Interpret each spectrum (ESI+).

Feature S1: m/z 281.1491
strong (>30%): 72.0811 [C4H10N+] 123.0793 136.0759 [C8H10NO+] 195.1129 [C10H15N2O2+ loss of C4H6O2] 281.1513 [C14H21N2O4+ (precursor)]
medium (5-30%): 55.0549 [C4H7+] 70.0655 [C4H8N+] 84.0809 [C5H10N+] 86.0966 [C5H12N+] 116.0709 [C5H10NO2+] 120.0807 [C8H10N+] 122.0714 132.0659 [C5H10NO3+] 165.0549 [C9H9O3+] 182.0811 [C9H12NO3+ loss of C5H9NO] 262.1548 264.0880 264.1220 [C14H18NO4+ loss of NH3]
What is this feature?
Likely Val-Tyr, CC(C)C(N)C(=O)NC(Cc1ccc(O)cc1)C(=O)O or a close isomer (C14H20N2O4, [M+H]+). Likely class: Carboxylic acids and derivatives. tR 0.7 min.
Candidates for C14H20N2O4 [M+H]+, with the chance of each: Val-Tyr, CC(C)C(N)C(=O)NC(Cc1ccc(O)cc1)C(=O)O 70%; none of these 30%

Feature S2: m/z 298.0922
strong (>30%): 192.0291 [C9H6NO4+] 222.0762 [C11H12NO4+ loss of C2H4O3] 262.0708 [C13H12NO5+ loss of 2 H2O] 264.0864 298.0918 [C13H16NO7+ (precursor)]
medium (5-30%): 70.0655 [C4H8N+] 84.0809 [C5H10N+] 178.0863 [C10H12NO2+] 194.0812 [C10H12NO3+] 218.0452 [C11H8NO4+ loss of C2H8O3] 221.0922 232.0607 [C12H10NO4+ loss of CH6O3] 236.0913 [C12H14NO4+ loss of CH2O3] 239.1025 244.0602 [C13H10NO4+ loss of 3 H2O] 246.0761 263.0742 276.0748
What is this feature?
Best ion formula, uncertain: C13H16NO7+. tR 0.7 min.

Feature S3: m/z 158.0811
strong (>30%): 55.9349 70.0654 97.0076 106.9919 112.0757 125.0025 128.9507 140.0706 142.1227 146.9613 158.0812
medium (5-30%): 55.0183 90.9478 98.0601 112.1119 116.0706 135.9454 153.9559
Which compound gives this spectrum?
Composition C7H12NO3+; not identified further. Some main peaks are unassigned, so the spectrum may be mixed. tR 0.6 min.

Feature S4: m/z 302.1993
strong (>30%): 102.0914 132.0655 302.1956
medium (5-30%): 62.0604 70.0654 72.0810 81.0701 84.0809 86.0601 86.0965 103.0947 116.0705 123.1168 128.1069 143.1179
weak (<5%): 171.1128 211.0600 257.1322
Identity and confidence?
Fragments with one fitting formula: 123.1168 C9H15+, 86.0965 C5H12N+, 86.0601 C4H8NO+, 84.0809 C5H10N+, 81.0701 C6H9+, 72.0810 C4H10N+, 70.0654 C4H8N+, 62.0604 C2H8NO+. Possible markers: 86.0965 (leucine or isoleucine immonium), 84.0809 (lysine or pipecolate immonium). Formula: undetermined. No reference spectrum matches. tR 0.8 min.

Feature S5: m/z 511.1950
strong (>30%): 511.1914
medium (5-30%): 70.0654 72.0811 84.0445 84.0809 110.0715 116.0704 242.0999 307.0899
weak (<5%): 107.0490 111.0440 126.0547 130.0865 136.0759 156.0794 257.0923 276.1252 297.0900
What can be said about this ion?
Fragments with one fitting formula: 116.0704 C5H10NO2+, 84.0809 C5H10N+, 84.0445 C4H6NO+, 72.0811 C4H10N+, 70.0654 C4H8N+. Possible markers: 84.0809 (lysine or pipecolate immonium), 84.0445 (glutamate or glutamine fragment), 70.0654 (proline immonium). Formula: undetermined. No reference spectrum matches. tR 0.7 min.

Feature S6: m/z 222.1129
strong (>30%): 119.0492 [C8H7O+] 176.1070 [C11H14NO+ loss of CH2O2] 206.1176 222.1122 [C12H16NO3+ (precursor)]
medium (5-30%): 58.0656 [C3H8N+] 84.0810 [C5H10N+] 91.0544 [C7H7+] 107.0492 [C7H7O+] 108.0443 [C6H6NO+] 120.0807 [C8H10N+] 134.0601 [C8H8NO+ loss of C4H8O2] 135.0440 [C8H7O2+ loss of C4H9NO] 149.0599 [C9H9O2+ loss of C3H7NO] 158.0964 [C11H12N+ loss of CH2O2 + H2O] 163.0391 [C9H7O3+ loss of C3H9N] 176.0703 [C10H10NO2+ loss of C2H6O] 177.1101 178.1227 [C11H16NO+ loss of CO2]
Which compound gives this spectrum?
Likely formula C12H15NO3 ([M+H]+, ion C12H16NO3+). tR 0.8 min.

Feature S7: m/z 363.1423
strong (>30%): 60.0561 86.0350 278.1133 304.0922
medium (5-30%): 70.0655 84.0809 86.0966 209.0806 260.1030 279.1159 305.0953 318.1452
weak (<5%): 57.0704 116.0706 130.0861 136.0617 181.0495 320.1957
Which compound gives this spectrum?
Fragments with one fitting formula: 86.0966 C5H12N+, 84.0809 C5H10N+, 70.0655 C4H8N+. Formula: undetermined. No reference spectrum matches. tR 0.7 min.

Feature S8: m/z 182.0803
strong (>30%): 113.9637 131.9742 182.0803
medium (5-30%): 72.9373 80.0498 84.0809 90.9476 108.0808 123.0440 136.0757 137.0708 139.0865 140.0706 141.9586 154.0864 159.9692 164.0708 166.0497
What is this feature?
Best ion formula, uncertain: C9H12NO3+. This scan alone may not settle the call. Some main peaks are unassigned, so the spectrum may be mixed. tR 0.6 min.

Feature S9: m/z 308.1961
strong (>30%): 84.0809 [C5H10N+] 130.0863 [C6H12NO2+] 308.1957 [C16H26N3O3+ (precursor)]
medium (5-30%): 70.0655 [C4H8N+] 85.0648 [C5H9O+] 86.0965 [C5H12N+] 98.0965 [C6H12N+] 122.0712 [C6H8N3+] 123.0791 [C6H9N3+•] 126.0914 [C7H12NO+] 137.1072 [C8H13N2+] 142.0498 [C6H8NO3+] 246.0867
weak (<5%): 60.0448 [C2H6NO+] 60.0560 72.0809 [C4H10N+] 84.0444 [C4H6NO+] 290.1107
What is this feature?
Best ion formula, uncertain: C16H26N3O3+. tR 0.8 min.

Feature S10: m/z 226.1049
strong (>30%): 84.0809 [C5H10N+] 179.1180 182.0812 226.1054 [C9H17NNaO4+ (precursor)]
medium (5-30%): 70.0654 [C4H8N+] 82.0652 [C5H8N+] 116.0706 [C5H10NO2+] 126.0550 [C6H8NO2+] 126.0890 [C5H13NNaO+] 136.0756 [C8H10NO+ loss of CH7NaO3] 140.0707 [C7H10NO2+ loss of C2H7NaO2] 152.0705 [C8H10NO2+ loss of CH7NaO2] 154.0864 [C8H12NO2+ loss of CH5NaO2] 161.1074 167.0697 [C9H11O3+ loss of H6NNaO] 180.0656 180.1119 209.0939
Which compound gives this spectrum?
Likely formula C9H17NO4 ([M+Na]+, ion C9H17NNaO4+). This ion alone may not settle the call. tR 0.8 min.

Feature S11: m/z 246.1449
strong (>30%): 84.0810 [C5H10N+] 86.0965 [C5H12N+] 88.0394 [C3H6NO2+] 132.1019 [C6H14NO2+] 141.1022 [C7H13N2O+] 166.0863 [C9H12NO2+ loss of CH8N2O2] 201.1234 [C9H17N2O3+ loss of CH3NO] 212.0917 229.1189 [C10H17N2O4+ loss of NH3]
medium (5-30%): 69.0703 [C5H9+] 70.0654 [C4H8N+] 72.0810 [C4H10N+] 84.0446 [C4H6NO+] 87.0554 [C3H7N2O+] 116.0705 [C5H10NO2+] 124.0867 [C6H10N3+] 183.1127 [C9H15N2O2+ loss of CH5NO2] 187.1077 [C8H15N2O3+ loss of C2H5NO]
Which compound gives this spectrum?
Likely formula C10H19N3O4 ([M+H]+, ion C10H20N3O4+). Likely class: Carboxylic acids and derivatives. tR 0.6 min.
Candidates for C10H19N3O4 [M+H]+, with the chance of each: Asn-Leu, CC(C)CC(NC(=O)C(N)CC(N)=O)C(=O)O 12%; Asparaginyl-Isoleucine, CCC(C)C(NC(=O)C(N)CC(N)=O)C(=O)O 4%; none of these 84%

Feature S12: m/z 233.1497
strong (>30%): 74.0603 [C3H8NO+]
medium (5-30%): 56.0499 [C3H6N+] 70.0655 [C4H8N+] 84.0809 [C5H10N+] 86.0965 [C5H12N+] 132.1019 [C6H14NO2+] 146.0270 187.1441 [C9H19N2O2+ loss of CH2O2] 192.0325 198.0759 233.1503 [C10H21N2O4+ (precursor)]
weak (<5%): 58.0656 75.0636 84.0445 101.0711 170.0812 [C8H12NO3+ loss of C2H9NO] 186.1127 [C9H16NO3+ loss of CH5NO] 215.1389 [C10H19N2O3+ loss of H2O]
What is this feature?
Likely formula C10H20N2O4 ([M+H]+, ion C10H21N2O4+). Likely class: Carboxylic acids and derivatives. tR 0.6 min.
Candidates for C10H20N2O4 [M+H]+, with the chance of each: Threonylleucine, CC(C)CC(NC(=O)C(N)C(C)O)C(=O)O 30%; Thr-Ile, CCC(C)C(NC(=O)C(N)C(C)O)C(=O)O 10%; none of these 60%

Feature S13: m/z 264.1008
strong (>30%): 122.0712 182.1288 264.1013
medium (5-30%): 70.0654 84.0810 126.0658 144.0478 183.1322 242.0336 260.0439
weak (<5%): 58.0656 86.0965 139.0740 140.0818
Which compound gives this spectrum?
Fragments with one fitting formula: 126.0658 C5H8N3O+, 84.0810 C5H10N+, 70.0654 C4H8N+. Tentative formulas, best first: C9H18N3O4S+, score 0.12. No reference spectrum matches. tR 0.7 min.

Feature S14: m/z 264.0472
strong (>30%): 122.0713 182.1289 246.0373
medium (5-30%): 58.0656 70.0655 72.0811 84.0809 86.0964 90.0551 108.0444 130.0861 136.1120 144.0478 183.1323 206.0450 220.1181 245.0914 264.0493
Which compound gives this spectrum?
Best ion formula, uncertain: C10H11NNaO6+. tR 0.7 min.

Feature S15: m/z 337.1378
strong (>30%): 84.0809 [C5H10N+] 275.1002 337.1379 [C16H21N2O6+ (precursor)]
medium (5-30%): 70.0654 [C4H8N+] 72.0810 [C4H10N+] 84.0445 [C4H6NO+] 86.0965 [C5H12N+] 116.0705 [C5H10NO2+] 118.0862 [C5H12NO2+] 120.0445 [C7H6NO+] 130.0865 [C6H12NO2+] 208.0053 208.1326 [C12H18NO2+] 231.1096 257.0902 [C11H15NO6+•] 257.1254 [C12H19NO5+•] 301.1153 319.1282 [C16H19N2O5+ loss of H2O]
Annotation?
Best ion formula, uncertain: C16H21N2O6+. This scan alone may not settle the call. tR 0.7 min.

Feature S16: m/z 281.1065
strong (>30%): 72.0811 [C4H10N+] 123.0792 [C6H9N3+•] 195.1127 [C10H15N2O2+ loss of C2H2N2S] 281.1075 [C12H17N4O2S+ (precursor)]
medium (5-30%): 55.0547 [C4H7+] 70.0654 [C4H8N+] 81.0448 [C4H5N2+] 84.0809 [C5H10N+] 86.0966 [C5H12N+] 122.0713 [C6H8N3+] 136.0757 [C8H10NO+] 165.0552 165.0771 [C7H9N4O+] 182.0811
weak (<5%): 120.0812 [C8H10N+] 130.0863 [C6H12NO2+] 132.0654 262.1554
Best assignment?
Tentatively Cc1ncc(Cn2c(C)c(CCO)sc2=O)c(N)n1 (C12H16N4O2S, [M+H]+). This scan alone may not settle the call. tR 0.6 min.
Candidates for C12H16N4O2S [M+H]+, with the chance of each: Cc1ncc(Cn2c(C)c(CCO)sc2=O)c(N)n1 60%; none of these 40%

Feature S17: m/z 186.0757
strong (>30%): 69.0702 [C5H9+] 86.0965 [C5H12N+ loss of C3O4] 126.0549 [C6H8NO2+ loss of C2H4O2] 128.1070 140.0705 [C7H10NO2+ loss of CH2O2] 145.1335 168.0655 [C8H10NO3+ loss of H2O]
medium (5-30%): 55.9349 84.0445 [C4H6NO+] 84.9598 88.0217 105.9349 126.0912 128.9508 130.0997 144.0655 [C6H10NO3+ loss of C2H2O] 163.9402 181.9508
Best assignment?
Likely formula C8H11NO4 ([M+H]+, ion C8H12NO4+). tR 0.8 min.

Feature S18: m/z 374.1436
strong (>30%): 70.0655 [C4H8N+] 72.0812 [C4H10N+] 84.0809 [C5H10N+] 86.0965 [C5H12N+] 156.1133 356.1357 [C16H22NO8+ loss of H2O]
medium (5-30%): 84.0445 [C4H6NO+] 110.0714 116.0706 [C5H10NO2+] 122.0600 [C7H8NO+] 129.1022 130.0864 [C6H12NO2+] 147.1129 182.0814 [C9H12NO3+] 185.1650 200.1393 214.1073 [C10H16NO4+] 272.1127 [C12H18NO6+]
Annotation?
Best ion formula, uncertain: C16H24NO9+. This ion alone may not settle the call. tR 0.6 min.

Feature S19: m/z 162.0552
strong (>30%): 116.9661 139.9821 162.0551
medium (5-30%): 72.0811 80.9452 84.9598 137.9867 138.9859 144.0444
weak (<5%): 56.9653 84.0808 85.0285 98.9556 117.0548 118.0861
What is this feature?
Best ion formula, uncertain: C9H8NO2+. May be an in-source fragment. Some main peaks are unassigned, so the spectrum may be mixed. tR 0.8 min.

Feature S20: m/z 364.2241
strong (>30%): 167.1067 [C10H15O2+] 364.2241 [C19H30N3O4+ (precursor)]
medium (5-30%): 57.0704 [C4H9+] 70.0655 [C4H8N+] 84.0809 [C5H10N+] 86.0350 86.0965 [C5H12N+] 102.0550 [C4H8NO2+] 110.0713 [C5H8N3+] 114.0662 [C4H8N3O+] 121.1012 147.0443 [C9H7O2+] 149.0235 [C8H5O3+] 156.0770 [C6H10N3O2+] 168.1102 215.1392 [C10H19N2O3+] 278.1140 [C13H16N3O4+ loss of C6H14] 318.2167 [C18H28N3O2+ loss of CH2O2]
Identity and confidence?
Best ion formula, uncertain: C19H30N3O4+. This scan alone may not settle the call. tR 0.8 min.

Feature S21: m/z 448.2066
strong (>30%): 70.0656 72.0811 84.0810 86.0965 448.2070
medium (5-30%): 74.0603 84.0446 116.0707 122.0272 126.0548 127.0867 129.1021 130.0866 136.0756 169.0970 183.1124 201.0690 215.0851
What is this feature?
Tentative formulas, best first: C22H30N3O7+, score 0.66. If right, neutral C22H29N3O7, [M+H]+. Assuming C22H30N3O7+: assigned ions: 215.0851 C17H11+, 201.0690 C16H9+, 183.1124 C9H15N2O2+, 169.0970 C8H13N2O2+, 136.0756 C8H10NO+, 130.0866 C6H12NO2+, 129.1021 C6H13N2O+, 127.0867 C6H11N2O+, 126.0548 C6H8NO2+, 116.0707 C5H10NO2+, 86.0965 C5H12N+, 84.0810 C5H10N+, 84.0446 C4H6NO+, 74.0603 C3H8NO+, 72.0811 C4H10N+, 70.0656 C4H8N+. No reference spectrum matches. tR 0.7 min.

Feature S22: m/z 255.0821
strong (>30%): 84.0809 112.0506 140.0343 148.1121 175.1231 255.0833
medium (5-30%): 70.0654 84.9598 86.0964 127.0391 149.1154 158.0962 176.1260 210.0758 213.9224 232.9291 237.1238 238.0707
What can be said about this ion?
Fragments with one fitting formula: 70.0654 C4H8N+. Possible markers: 70.0654 (proline immonium). Formula: undetermined. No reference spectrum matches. tR 0.8 min.

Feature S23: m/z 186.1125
strong (>30%): 69.0702 [C5H9+] 100.0393 [C4H6NO2+ loss of C5H10O] 126.0550 [C6H8NO2+ loss of C3H8O] 140.0706 [C7H10NO2+ loss of C2H6O] 168.0654 186.1125 [C9H16NO3+ (precursor)]
medium (5-30%): 55.9349 84.0446 [C4H6NO+] 84.9599 101.0234 [C4H5O3+ loss of C5H11N] 118.0498 [C4H8NO3+ loss of C5H8] 123.9455 128.9507 130.0995 157.0496 163.9402 168.1020 [C9H14NO2+ loss of H2O] 181.9506
Annotation?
Best ion formula, uncertain: C9H16NO3+. tR 0.7 min.

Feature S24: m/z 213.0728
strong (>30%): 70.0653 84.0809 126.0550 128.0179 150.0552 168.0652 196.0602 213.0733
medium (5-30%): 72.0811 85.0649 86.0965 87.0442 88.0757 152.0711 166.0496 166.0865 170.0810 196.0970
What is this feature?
Fragments with one fitting formula: 87.0442 C4H7O2+. Formula: undetermined. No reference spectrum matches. tR 0.8 min.

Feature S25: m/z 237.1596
strong (>30%): 72.0811 [C4H10N+] 107.0491 [C7H7O+] 132.0808 [C9H10N+] 192.1018 [C11H14NO2+ loss of C2H7N] 220.1333 [C13H18NO2+ loss of NH3] 237.1596 [C13H21N2O2+ (precursor)]
medium (5-30%): 84.0809 [C5H10N+] 86.0966 [C5H12N+] 120.0808 [C8H10N+] 149.0598 [C9H9O2+ loss of C4H12N2] 174.0912 [C11H12NO+ loss of C2H9NO] 178.0861 [C10H12NO2+ loss of C3H9N] 221.1368
weak (<5%): 123.0551 192.0661
What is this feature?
Tentatively N-(4-aminobutyl)-3-(4-hydroxyphenyl)propanimidic acid, NCCCCNC(=O)CCc1ccc(O)cc1 (C13H20N2O2, [M+H]+). tR 0.7 min.
Candidates for C13H20N2O2 [M+H]+, with the chance of each: N-(4-aminobutyl)-3-(4-hydroxyphenyl)propanimidic acid, NCCCCNC(=O)CCc1ccc(O)cc1 60%; N-(4-aminobutyl)-3-(2-hydroxyphenyl)propanamide, NCCCCNC(=O)CCc1ccccc1O 4%; none of these 36%

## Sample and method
Sample origin: Mus musculus
Mass spectrometer: Q Exactive
Study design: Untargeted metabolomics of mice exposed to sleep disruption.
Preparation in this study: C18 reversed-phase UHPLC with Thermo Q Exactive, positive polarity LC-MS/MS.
Treatment: sleep disruption (group not specified)
Method: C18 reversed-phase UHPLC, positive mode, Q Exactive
Strain: C57BL/6N
Project: ONR MouseStudy
Keywords: Sleep disruption
